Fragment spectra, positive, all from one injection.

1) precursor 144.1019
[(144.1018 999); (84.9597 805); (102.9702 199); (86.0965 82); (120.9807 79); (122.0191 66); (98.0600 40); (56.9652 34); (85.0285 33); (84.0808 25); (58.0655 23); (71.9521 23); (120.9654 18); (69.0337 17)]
Best ion formula, uncertain: C7H14NO2+. Some main peaks are unassigned, so the spectrum may be mixed. Observed at 0.3 min.

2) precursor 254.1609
[(195.1126 999) = C10H15N2O2+ loss of CH5N3; (254.1608 889) = C11H20N5O2+ precursor; (194.1287 127) = C10H16N3O+ loss of CH4N2O; (237.1340 71) = C11H17N4O2+ loss of NH3; (167.1175 68) = C9H15N2O+ loss of C2H5N3O; (196.1160 30); (70.0654 24)]
Tentatively Verpacamide A, NC(N)=NCCCC1NC(=O)C2CCCN2C1=O or a related isomer (C11H19N5O2, [M+H]+). Likely class: Carboxylic acids and derivatives. Observed at 0.4 min.
Candidates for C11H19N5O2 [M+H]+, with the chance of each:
  Verpacamide A, NC(N)=NCCCC1NC(=O)C2CCCN2C1=O 60%
  none of these 40%

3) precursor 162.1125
[(162.1124 999) = C7H16NO3+ precursor; (84.9598 338); (103.0389 316) = C4H7O3+ loss of C3H9N; (60.0812 221) = C3H10N+; (132.0807 109); (85.0284 105) = C4H5O2+ loss of C3H11NO; (102.0914 85) = C5H12NO+ loss of C2H4O2; (130.0651 78); (102.9701 71); (106.0651 61); (84.0808 46) = C5H10N+ loss of C2H6O3; (116.9718 34); (56.9652 26); (80.0496 26) = C5H6N+ loss of C2H10O3]
Ion formula C7H16NO3+; adduct and structure open. Observed at 0.3 min.

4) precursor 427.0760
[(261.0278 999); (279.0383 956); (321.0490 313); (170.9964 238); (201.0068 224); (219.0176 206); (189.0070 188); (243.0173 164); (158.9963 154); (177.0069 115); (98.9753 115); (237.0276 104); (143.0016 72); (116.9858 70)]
Tentative formulas, best first: C11H25O13P2+ (100% of fragment height). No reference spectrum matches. Observed at 0.3 min.

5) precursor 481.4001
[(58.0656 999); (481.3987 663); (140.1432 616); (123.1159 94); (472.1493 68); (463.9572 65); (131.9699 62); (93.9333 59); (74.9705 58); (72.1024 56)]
Small ions: 140.1432 C9H18N+, 58.0656 C3H8N+. Tentative formulas, best first: C28H53N2O4+ (50% of fragment height). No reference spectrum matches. Observed at 3.7 min.

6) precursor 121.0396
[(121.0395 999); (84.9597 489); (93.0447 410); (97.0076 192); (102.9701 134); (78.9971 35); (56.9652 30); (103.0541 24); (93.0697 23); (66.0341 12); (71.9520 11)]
Ion formula C6H5N2O+; adduct and structure open. Observed at 0.4 min.

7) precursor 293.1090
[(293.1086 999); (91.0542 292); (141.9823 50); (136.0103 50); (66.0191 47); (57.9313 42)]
Likely Benzyldiphenylphosphine oxide, O=P(Cc1ccccc1)(c1ccccc1)c1ccccc1 (C19H17OP, [M+H]+). Observed at 4.8 min.

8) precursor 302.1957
[(102.0913 999) = C5H12NO+; (302.1955 496) = C15H28NO5+ precursor; (123.1165 278) = C9H15+; (81.0699 122) = C6H9+; (62.0605 47) = C2H8NO+; (112.0993 47); (84.0807 27); (269.8333 26); (93.9086 24); (91.9926 23); (69.9631 22); (72.9489 22)]
Tentatively CC1(C)CC(OC(=O)CCC(=O)O)CC(C)(C)N1CCO (C15H27NO5, [M+H]+). Observed at 0.7 min.
Candidates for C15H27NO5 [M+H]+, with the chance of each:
  CC1(C)CC(OC(=O)CCC(=O)O)CC(C)(C)N1CCO 64%
  CC1(C)CC(O)CC(C)(C)N1CCOC(=O)CCC(=O)O 5%
  CCON1C(C)(C)CC(OC(=O)CCC(=O)O)CC1(C)C 4%
  CC(O)N1C(C)(C)CC(OC(=O)CCC(=O)O)CC1(C)C 3%
  none of these 24%

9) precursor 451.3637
[(89.0597 999); (133.0858 465); (57.0703 376) = C4H9+; (71.0858 316) = C5H11+; (85.1012 107) = C6H13+; (67.9841 64); (69.0702 51) = C5H9+; (71.0541 46)]
Tentatively Hexaethylene glycol monododecyl ether, CCCCCCCCCCCCOCCOCCOCCOCCOCCOCCO or a related isomer (C24H50O7, [M+H]+). Likely class: Organooxygen compounds. Observed at 7.1 min.
Candidates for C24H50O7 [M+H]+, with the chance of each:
  Hexaethylene glycol monododecyl ether, CCCCCCCCCCCCOCCOCCOCCOCCOCCOCCO 55%
  none of these 45%

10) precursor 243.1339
[(69.0450 999) = C3H5N2+; (243.1350 759) = C11H19N2O4+ precursor; (211.1074 224) = C10H15N2O3+ loss of CH4O; (97.0650 61) = C6H9O+; (99.0438 49) = C5H7O2+; (187.2303 45)]
Likely formula C11H18N2O4 ([M+H]+, ion C11H19N2O4+). Observed at 0.4 min.

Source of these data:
Acquired on: Q Exactive
Method: C18 positive mode Q Exactive
Run type: blank
Study: ONR Primary - Human-Plasma
